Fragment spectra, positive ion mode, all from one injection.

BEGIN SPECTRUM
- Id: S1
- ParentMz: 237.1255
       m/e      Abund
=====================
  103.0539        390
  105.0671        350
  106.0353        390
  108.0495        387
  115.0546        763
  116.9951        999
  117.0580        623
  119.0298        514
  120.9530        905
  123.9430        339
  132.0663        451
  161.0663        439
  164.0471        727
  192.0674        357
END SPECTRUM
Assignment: Mass differences fit C2H7N to 192.0674. Low-mass fragments fit 132.0663 C5H10NO3+, 115.0546 C9H7+, 103.0539 C8H7+. No formula scored well. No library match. RT 584 s.

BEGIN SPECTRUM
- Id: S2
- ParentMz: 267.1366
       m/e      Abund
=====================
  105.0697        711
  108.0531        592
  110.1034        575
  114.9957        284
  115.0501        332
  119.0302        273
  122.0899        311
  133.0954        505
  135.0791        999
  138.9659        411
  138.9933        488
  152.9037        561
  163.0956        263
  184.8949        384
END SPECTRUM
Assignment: Low-mass fragments fit 105.0697 C8H9+. No formula scored well. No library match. RT 568 s.

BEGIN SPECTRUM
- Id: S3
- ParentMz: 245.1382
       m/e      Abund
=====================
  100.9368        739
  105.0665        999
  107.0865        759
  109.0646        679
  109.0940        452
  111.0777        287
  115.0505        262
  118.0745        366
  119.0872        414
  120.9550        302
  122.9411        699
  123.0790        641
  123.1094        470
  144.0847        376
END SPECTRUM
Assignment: Best ion formula, uncertain: C12H21O5+. Another ion of the same compound would help confirm this. Much of the strong signal is not assigned to this ion. RT 552 s.

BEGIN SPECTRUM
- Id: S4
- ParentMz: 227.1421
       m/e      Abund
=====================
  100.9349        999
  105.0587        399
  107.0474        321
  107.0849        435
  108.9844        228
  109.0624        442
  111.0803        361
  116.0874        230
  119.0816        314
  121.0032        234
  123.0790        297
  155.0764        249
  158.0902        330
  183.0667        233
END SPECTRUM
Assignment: Low-mass fragments fit 107.0849 C8H11+. No formula scored well. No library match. RT 550 s.

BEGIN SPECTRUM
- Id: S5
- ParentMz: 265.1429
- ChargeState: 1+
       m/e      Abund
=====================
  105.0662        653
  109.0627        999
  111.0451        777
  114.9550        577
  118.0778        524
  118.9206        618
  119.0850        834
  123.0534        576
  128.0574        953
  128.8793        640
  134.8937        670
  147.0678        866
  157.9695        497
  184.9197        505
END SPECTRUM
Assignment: Best ion formula, uncertain: C15H21O4+. Much of the strong signal is not assigned to this ion. RT 524 s.

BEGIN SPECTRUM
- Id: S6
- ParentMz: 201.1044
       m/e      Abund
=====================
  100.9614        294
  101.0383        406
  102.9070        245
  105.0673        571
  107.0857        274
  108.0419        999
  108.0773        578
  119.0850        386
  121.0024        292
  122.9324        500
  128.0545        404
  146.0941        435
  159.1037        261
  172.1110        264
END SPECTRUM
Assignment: Low-mass fragments fit 107.0857 C8H11+. No formula scored well. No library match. RT 538 s.

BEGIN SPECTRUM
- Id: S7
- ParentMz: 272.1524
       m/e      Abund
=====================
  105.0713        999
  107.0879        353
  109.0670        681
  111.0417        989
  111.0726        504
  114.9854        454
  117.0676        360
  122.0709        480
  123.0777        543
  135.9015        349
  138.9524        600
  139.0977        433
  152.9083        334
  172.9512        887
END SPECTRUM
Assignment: Low-mass fragments fit 139.0977 C6H11N4+, 122.0709 C6H8N3+. No formula scored well. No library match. RT 526 s.

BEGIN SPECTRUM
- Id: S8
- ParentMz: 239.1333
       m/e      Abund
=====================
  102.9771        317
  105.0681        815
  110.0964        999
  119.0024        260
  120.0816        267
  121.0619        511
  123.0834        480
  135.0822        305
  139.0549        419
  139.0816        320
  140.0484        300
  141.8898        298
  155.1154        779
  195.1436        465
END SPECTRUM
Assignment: Mass differences fit CO2 to 195.1436. Low-mass fragments fit 120.0816 C8H10N+, 110.0964 C7H12N+. Often a marker: 120.0816 (phenylalanine immonium); isomers are possible. No formula scored well. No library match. RT 553 s.

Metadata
Listed for the study as a whole: rat, mouse
Acquired on: 6530 QTOF/MS
Preparation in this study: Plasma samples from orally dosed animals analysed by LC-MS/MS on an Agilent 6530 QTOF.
Material: plasma
Data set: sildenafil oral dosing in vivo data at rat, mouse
Keywords: sildenafil, in vivo, oral dosing, rat, mouse
